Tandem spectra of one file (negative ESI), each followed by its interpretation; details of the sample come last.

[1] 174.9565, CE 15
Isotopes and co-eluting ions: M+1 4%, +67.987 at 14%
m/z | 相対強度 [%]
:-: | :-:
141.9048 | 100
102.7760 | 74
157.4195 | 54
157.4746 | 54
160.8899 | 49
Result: Likely inorganic or metal-containing ion. A better scan would help confirm this. Confidence 0.78. Elutes at 3 s.

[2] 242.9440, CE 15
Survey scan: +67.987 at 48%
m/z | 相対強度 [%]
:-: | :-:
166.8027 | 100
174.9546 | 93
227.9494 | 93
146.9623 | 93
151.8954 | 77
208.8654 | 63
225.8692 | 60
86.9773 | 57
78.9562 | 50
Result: Likely inorganic or metal-containing ion. A better scan would help confirm this. Confidence 0.78. Elutes at 7 s.

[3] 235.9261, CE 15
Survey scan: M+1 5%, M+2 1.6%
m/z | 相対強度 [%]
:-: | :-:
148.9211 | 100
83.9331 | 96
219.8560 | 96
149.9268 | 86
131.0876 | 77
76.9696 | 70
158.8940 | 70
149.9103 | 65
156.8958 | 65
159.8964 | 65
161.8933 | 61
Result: Likely inorganic or metal-containing ion. A better scan would help confirm this. Confidence 0.77. Elutes at 9 s.

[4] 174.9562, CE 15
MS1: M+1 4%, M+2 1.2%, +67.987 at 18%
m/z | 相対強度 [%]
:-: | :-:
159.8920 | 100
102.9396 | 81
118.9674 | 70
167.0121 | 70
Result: Ion formula probably CH5O6P2-. Some main peaks are unassigned, so the spectrum may be mixed. Elutes at 10 s.

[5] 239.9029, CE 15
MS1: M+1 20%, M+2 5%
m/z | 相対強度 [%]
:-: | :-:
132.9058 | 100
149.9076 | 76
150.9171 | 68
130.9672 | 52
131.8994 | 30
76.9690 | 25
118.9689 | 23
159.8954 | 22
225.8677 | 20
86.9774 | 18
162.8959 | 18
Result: Likely inorganic or metal-containing ion. A better scan would help confirm this. Confidence 0.78. Elutes at 13 s.

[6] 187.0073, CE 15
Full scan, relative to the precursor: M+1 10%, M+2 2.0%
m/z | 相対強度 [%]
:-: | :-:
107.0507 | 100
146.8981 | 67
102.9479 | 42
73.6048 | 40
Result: Ion formula probably C7H7O4S-. Some main peaks are unassigned, so the spectrum may be mixed. Elutes at 17 s.

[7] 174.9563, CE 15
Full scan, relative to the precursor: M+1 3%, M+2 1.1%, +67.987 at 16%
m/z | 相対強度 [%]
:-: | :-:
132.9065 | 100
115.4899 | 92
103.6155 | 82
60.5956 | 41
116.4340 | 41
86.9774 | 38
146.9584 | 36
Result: Ion formula probably CH5O6P2-. Some main peaks are unassigned, so the spectrum may be mixed. Elutes at 18 s.

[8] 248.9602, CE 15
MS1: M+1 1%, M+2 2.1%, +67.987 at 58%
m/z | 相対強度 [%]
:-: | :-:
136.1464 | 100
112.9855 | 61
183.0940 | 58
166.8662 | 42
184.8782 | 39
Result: Likely inorganic or metal-containing ion. A better scan would help confirm this. Confidence 0.78. Elutes at 22 s.

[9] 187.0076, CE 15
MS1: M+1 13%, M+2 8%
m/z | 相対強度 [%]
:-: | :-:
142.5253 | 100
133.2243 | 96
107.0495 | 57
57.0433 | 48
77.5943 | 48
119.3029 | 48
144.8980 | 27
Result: Ion formula probably C7H7O4S-. Some main peaks are unassigned, so the spectrum may be mixed. Elutes at 23 s.

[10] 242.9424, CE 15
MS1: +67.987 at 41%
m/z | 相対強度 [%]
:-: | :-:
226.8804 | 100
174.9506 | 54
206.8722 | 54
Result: Likely inorganic or metal-containing ion. A better scan would help confirm this. Confidence 0.78. Elutes at 24 s.

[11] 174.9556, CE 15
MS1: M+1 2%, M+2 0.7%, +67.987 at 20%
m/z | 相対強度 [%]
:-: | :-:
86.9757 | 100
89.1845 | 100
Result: Likely inorganic or metal-containing ion. A better scan would help confirm this. Confidence 0.78. Elutes at 26 s.

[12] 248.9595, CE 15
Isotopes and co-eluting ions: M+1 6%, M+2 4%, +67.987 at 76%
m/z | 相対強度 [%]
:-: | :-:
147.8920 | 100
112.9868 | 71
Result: Likely inorganic or metal-containing ion. A better scan would help confirm this. Confidence 0.78. Elutes at 29 s.

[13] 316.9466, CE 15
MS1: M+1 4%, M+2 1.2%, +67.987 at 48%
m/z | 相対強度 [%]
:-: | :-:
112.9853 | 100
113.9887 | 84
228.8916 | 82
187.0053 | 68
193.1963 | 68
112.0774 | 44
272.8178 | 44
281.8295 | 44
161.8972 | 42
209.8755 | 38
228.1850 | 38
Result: Likely inorganic or metal-containing ion. A better scan would help confirm this. Confidence 0.78. Elutes at 31 s.

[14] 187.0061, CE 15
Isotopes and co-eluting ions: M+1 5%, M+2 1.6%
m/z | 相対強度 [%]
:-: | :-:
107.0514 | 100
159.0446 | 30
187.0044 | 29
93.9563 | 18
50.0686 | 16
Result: Ion formula probably C7H7O4S-. Confidence 0.62. Elutes at 32 s.
Ranked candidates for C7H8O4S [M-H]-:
- p-Cresol sulfate, Cc1ccc(OS(=O)(=O)O)cc1 0.34
- not listed 0.66
Assigned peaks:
- 107.0514: C7H7O- loss of SO3

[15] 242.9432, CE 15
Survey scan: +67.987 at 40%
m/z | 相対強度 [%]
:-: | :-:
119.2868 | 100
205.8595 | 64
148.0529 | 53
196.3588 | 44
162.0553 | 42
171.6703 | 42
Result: Likely inorganic or metal-containing ion. A better scan would help confirm this. Confidence 0.78. Elutes at 32 s.

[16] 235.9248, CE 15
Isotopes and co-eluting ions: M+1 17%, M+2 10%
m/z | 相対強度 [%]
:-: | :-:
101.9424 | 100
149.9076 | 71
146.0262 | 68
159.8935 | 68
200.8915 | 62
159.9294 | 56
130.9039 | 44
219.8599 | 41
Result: Likely inorganic or metal-containing ion. A better scan would help confirm this. Confidence 0.78. Elutes at 33 s.

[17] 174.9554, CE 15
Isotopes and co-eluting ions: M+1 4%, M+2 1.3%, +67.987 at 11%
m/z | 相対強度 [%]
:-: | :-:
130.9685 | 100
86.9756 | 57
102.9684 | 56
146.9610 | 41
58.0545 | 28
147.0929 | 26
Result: Likely inorganic or metal-containing ion. Confidence 0.80. Elutes at 35 s.

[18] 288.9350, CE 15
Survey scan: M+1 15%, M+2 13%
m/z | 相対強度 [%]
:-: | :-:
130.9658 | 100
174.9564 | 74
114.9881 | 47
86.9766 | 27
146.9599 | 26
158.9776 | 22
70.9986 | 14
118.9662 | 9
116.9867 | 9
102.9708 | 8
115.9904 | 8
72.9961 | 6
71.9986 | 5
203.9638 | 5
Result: Likely inorganic or metal-containing ion. Confidence 0.80. Elutes at 38 s.

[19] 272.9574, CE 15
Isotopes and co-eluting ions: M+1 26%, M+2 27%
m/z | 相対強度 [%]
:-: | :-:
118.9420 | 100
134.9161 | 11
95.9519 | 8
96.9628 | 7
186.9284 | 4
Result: Likely inorganic or metal-containing ion. Confidence 0.80. Elutes at 40 s.

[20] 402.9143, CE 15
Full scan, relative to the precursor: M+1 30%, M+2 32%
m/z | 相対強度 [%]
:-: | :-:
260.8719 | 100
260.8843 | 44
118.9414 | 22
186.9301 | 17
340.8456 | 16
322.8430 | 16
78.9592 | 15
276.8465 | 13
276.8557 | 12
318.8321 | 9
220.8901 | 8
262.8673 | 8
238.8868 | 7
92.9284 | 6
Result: Likely inorganic or metal-containing ion. Confidence 0.80. Elutes at 40 s.

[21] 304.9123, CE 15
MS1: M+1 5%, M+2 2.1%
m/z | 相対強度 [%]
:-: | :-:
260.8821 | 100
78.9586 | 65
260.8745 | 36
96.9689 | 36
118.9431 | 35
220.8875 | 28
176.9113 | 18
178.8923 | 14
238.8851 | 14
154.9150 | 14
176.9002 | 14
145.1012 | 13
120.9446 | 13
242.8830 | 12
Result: Likely inorganic or metal-containing ion. A better scan would help confirm this. Confidence 0.78. Elutes at 41 s.

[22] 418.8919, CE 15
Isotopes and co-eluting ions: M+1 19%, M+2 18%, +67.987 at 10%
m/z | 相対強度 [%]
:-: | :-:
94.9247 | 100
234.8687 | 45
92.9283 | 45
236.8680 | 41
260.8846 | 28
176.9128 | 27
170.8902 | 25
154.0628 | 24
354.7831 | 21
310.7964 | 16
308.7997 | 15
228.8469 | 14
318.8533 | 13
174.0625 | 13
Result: Likely inorganic or metal-containing ion. A better scan would help confirm this. Confidence 0.78. Elutes at 42 s.

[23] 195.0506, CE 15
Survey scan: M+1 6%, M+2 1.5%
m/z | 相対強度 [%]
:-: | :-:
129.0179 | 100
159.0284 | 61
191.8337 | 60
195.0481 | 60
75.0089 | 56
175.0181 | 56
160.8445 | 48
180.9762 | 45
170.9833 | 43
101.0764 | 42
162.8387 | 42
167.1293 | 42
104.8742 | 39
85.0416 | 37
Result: Composition C6H11O7-; not identified further. Some main peaks are unassigned, so the spectrum may be mixed. Elutes at 43 s.

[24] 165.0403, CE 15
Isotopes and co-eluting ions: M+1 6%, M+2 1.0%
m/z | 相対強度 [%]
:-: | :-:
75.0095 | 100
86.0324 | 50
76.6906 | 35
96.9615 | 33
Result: Likely formula C5H10O6 ([M-H]-, ion C5H9O6-). Some main peaks are unassigned, so the spectrum may be mixed. Elutes at 44 s.

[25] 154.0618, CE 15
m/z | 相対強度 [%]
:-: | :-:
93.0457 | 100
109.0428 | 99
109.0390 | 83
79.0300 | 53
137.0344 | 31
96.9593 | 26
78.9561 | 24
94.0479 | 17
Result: Tentatively histidine, NC(Cc1c[nH]cn1)C(=O)O (C6H9N3O2, [M-H]-). Some main peaks are unassigned, so the spectrum may be mixed. The spectrum may be mixed. Elutes at 44 s.

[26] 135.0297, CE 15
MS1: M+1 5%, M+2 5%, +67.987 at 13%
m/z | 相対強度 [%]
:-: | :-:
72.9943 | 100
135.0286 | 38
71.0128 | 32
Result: Composition C4H7O5-; not identified further. A better scan would help confirm this. Confidence 0.92. Elutes at 45 s.
Ranked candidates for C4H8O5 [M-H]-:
- 3,4,4-trihydroxybutanoic acid, O=C(O)CC(O)C(O)O 0.06
- O=C(O)COCOCO (in silico) 0.05
- Threonic acid, O=C(O)C(O)C(O)CO 0.05
- not listed 0.84
Assigned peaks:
- 71.0128: C3H3O2- loss of CH2O2 + H2O
- 72.9943: C2HO3- loss of C2H6O2
- 135.0286: precursor

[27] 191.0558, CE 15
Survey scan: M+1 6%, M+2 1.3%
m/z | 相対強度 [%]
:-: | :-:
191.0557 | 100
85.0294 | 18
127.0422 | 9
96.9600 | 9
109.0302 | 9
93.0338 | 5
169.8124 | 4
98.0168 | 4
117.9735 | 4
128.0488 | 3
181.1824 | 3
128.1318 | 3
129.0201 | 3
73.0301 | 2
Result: Tentatively Quinic acid, O=C(O)C1(O)CC(O)C(O)C(O)C1 (C7H12O6, [M-H]-). Elutes at 47 s.

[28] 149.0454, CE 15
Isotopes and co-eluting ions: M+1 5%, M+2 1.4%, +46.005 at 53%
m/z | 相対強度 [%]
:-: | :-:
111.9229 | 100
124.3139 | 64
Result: Composition C5H9O5-; not identified further. A better scan would help confirm this. Some main peaks are unassigned, so the spectrum may be mixed. Elutes at 48 s.

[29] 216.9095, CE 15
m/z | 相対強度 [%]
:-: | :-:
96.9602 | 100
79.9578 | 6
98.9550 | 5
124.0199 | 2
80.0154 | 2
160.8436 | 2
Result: Likely inorganic or metal-containing ion. A better scan would help confirm this. Confidence 0.78. Elutes at 50 s.

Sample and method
Mass spectrometer: Waters SYNAPT G2-S
